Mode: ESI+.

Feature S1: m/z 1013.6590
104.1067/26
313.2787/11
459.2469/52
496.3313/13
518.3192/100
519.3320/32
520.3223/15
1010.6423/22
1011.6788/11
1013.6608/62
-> Ion formula C48H100N2NaO14P2+; adduct and structure open. Another ion of the same compound would help confirm this. Elutes at 6.2 min.

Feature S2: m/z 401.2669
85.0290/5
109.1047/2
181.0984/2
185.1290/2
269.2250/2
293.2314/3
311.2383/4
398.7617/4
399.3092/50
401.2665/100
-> Best ion formula, uncertain: C23H38NaO4+. Another ion of the same compound would help confirm this. Elutes at 6.7 min.

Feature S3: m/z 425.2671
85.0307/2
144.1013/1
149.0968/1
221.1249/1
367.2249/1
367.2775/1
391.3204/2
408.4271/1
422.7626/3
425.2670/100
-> Best ion formula, uncertain: C27H37O4+. This scan alone may not settle the call. Elutes at 6.6 min.

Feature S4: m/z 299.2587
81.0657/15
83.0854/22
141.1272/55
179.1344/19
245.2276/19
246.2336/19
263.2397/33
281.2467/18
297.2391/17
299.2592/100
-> Ion formula C18H35O3+; adduct and structure open. Elutes at 6.5 min.

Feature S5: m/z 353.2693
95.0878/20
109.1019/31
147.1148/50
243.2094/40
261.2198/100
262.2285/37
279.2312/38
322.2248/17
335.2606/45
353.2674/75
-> Ion formula C21H37O4+; adduct and structure open. Elutes at 6.3 min.

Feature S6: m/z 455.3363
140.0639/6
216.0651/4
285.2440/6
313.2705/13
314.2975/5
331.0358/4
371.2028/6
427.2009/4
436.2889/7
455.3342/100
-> Best ion formula, uncertain: C24H48NaO6+. This scan alone may not settle the call. Elutes at 6.4 min.

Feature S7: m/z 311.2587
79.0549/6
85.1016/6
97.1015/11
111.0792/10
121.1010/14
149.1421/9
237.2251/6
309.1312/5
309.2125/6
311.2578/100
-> Likely formula C19H34O3 ([M+H]+, ion C19H35O3+). Elutes at 6.5 min.

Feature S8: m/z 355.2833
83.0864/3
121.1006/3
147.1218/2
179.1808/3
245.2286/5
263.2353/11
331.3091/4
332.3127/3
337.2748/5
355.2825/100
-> Losses from the precursor: H2O to 337.2748. Fragments with one fitting formula: 83.0864 C6H11+. Elutes at 6.6 min.

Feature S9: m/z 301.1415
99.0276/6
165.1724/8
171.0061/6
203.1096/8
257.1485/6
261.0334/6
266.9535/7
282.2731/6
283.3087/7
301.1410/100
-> Best ion formula, uncertain: C16H22NaO4+. This scan alone may not settle the call. Elutes at 6.1 min.

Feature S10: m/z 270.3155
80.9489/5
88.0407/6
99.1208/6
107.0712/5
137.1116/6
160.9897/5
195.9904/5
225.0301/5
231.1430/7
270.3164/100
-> Best ion formula, uncertain: C18H40N+. Elutes at 6.5 min.

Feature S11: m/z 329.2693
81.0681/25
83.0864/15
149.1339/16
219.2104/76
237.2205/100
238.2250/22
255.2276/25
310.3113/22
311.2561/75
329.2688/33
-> A weak lead: MG 16:1, C19H36O4, [M+H]+. Elutes at 6.4 min.

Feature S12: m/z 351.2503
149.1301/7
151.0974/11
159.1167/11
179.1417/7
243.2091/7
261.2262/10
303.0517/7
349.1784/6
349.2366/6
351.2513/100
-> Ion formula C19H36NaO4+; adduct and structure open. Another ion of the same compound would help confirm this. Elutes at 6.4 min.

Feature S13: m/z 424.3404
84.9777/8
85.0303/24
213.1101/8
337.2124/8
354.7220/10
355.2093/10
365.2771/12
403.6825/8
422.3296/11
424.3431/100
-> Best ion formula, uncertain: C25H46NO4+. This scan alone may not settle the call. Elutes at 6.0 min.

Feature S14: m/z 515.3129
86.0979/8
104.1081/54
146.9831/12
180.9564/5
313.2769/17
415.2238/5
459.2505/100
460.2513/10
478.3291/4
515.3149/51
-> Losses from the precursor: C4H8 to 459.2505. Fragments with one fitting formula: 104.1081 C5H14NO+. Commonly read as 104.1081 (choline), though other structures fit. Elutes at 6.2 min.

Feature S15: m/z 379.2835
85.0659/14 <C5H9O+>
133.1016/19 <C10H13+>
185.1302/12
203.1786/12
245.2267/16 <C18H29+>
269.2263/43 <C20H29+>
287.2375/58 <C20H31O+ (loss of C3H8O3)>
305.2507/16
377.2657/100
379.2842/58 <C23H39O4+ (precursor)>
-> Ion formula C23H39O4+; adduct and structure open. Confidence 0.99. Elutes at 6.6 min.

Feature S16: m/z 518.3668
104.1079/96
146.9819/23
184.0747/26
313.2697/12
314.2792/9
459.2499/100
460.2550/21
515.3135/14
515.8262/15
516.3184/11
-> Fragments with one fitting formula: 104.1079 C5H14NO+. Commonly read as 104.1079 (choline), though other structures fit. Elutes at 6.2 min.

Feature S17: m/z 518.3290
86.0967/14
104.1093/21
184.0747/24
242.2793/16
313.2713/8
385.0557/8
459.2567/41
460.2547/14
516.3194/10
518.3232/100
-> Losses from the precursor: C3H9N to 459.2567. Fragments with one fitting formula: 86.0967 C5H12N+. Elutes at 6.1 min.

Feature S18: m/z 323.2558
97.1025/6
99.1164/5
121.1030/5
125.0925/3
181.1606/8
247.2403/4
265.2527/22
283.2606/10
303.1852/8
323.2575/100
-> Best ion formula, uncertain: C20H35O3+. This scan alone may not settle the call. Elutes at 6.3 min.

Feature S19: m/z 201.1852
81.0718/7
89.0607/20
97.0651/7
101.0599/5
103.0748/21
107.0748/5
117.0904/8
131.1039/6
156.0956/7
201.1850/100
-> Ion formula C12H25O2+; adduct and structure open. Elutes at 6.1 min.

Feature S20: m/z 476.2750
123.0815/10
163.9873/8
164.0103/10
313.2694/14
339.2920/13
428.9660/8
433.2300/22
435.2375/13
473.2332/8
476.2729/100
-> Best ion formula, uncertain: C21H44NNaO7P+. Elutes at 6.1 min.

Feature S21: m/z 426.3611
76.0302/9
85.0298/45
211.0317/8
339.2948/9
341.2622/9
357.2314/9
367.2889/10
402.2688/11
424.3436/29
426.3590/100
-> Best ion formula, uncertain: C25H48NO4+. This scan alone may not settle the call. Elutes at 6.4 min.

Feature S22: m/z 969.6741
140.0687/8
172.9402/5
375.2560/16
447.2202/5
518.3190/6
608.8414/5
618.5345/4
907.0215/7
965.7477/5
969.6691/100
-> Best ion formula, uncertain: C48H98NaO17+. Another ion of the same compound would help confirm this. Elutes at 6.4 min.

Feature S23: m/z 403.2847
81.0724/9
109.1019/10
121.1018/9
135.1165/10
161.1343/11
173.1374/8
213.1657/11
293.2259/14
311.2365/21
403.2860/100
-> Ion formula C25H39O4+; adduct and structure open. Elutes at 6.6 min.

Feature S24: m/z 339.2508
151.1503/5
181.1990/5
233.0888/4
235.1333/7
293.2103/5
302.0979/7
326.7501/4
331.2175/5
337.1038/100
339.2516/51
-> Best ion formula, uncertain: C20H35O4+. This scan alone may not settle the call. Some main peaks are unassigned, so the spectrum may be mixed. Elutes at 6.6 min.

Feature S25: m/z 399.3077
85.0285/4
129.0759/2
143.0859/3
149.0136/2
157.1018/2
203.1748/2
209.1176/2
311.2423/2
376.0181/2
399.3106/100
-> Best ion formula, uncertain: C21H44NaO5+. Another ion of the same compound would help confirm this. Elutes at 6.6 min.

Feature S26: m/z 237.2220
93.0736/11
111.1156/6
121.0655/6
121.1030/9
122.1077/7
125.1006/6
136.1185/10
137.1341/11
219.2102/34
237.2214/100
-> Ion formula C16H29O+; adduct and structure open. This scan alone may not settle the call. Elutes at 6.5 min.

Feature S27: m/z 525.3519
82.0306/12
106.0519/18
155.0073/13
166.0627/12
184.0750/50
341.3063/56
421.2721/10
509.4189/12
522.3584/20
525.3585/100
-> Unknown. Elutes at 6.6 min.

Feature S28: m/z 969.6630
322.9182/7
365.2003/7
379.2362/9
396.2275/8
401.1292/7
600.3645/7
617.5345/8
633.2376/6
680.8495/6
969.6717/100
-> Best ion formula, uncertain: C48H98NaO17+. Another ion of the same compound would help confirm this. Elutes at 6.4 min.

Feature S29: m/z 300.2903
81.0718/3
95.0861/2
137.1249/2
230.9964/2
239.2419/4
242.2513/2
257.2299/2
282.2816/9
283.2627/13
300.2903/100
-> Likely Palmitoylethanolamide, CCCCCCCCCCCCCCCC(=O)NCCO or a close isomer (C18H37NO2, [M+H]+). Elutes at 6.6 min.

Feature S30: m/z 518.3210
86.0962/10 <C5H12N+>
104.1071/37 <C5H14NO+>
146.9807/11
184.0741/27
242.2815/13
313.2757/11 <C19H37O3+>
459.2474/52 <C21H41NaO7P+ (loss of C3H9N)>
460.2539/27
515.3179/8
518.3251/100
-> A weak lead: LPC 16:0, C24H50NO7P, [M+Na]+. Confidence 0.61. Elutes at 6.1 min.

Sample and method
Sample origin: Homo sapiens
Acquired on: impact
Preparation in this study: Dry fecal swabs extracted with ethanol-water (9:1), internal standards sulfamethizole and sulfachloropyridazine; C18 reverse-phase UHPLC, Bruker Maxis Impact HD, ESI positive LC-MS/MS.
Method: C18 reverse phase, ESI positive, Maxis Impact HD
Clinical group: healthy
Material: feces
Extract: ethanol-water (9:1)
Time: day 6
Dataset: Malawi Legume Study
Tags: Stool, metabolomics
